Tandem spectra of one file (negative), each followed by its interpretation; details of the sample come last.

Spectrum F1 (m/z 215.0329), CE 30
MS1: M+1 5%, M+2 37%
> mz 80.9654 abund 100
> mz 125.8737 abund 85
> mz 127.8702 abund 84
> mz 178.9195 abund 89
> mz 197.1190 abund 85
Reads as inorganic or metal-containing ion. (p = 0.80). Retention 2.7 min.

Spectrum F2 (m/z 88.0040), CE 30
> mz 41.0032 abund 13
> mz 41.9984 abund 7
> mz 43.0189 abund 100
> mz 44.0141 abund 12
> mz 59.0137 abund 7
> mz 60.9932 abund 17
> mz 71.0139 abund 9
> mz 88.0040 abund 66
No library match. No formula scored well. Neutral losses: HCN to 60.9932, CO2 to 44.0141. Low-mass fragments fit 41.0032 C2HO-. Retention 2.8 min.

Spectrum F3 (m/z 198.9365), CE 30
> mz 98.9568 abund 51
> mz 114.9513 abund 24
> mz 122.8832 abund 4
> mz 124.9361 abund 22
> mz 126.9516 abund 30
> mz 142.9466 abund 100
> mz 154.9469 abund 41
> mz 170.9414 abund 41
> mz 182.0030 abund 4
Reads as inorganic or metal-containing ion. (p = 0.80). Retention 2.8 min.

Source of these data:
Source: Lacticaseibacillus casei
Mass spectrometer: Thermo Orbitrap Exploris 120
Run details: material: bacterial cells; time: 2 hours; medium: MRS; dose: 1.5 mM; treatment: hydrogen peroxide oxidative stress; genotype: evolved strain; method: negative ion mode, reversed phase
Dataset: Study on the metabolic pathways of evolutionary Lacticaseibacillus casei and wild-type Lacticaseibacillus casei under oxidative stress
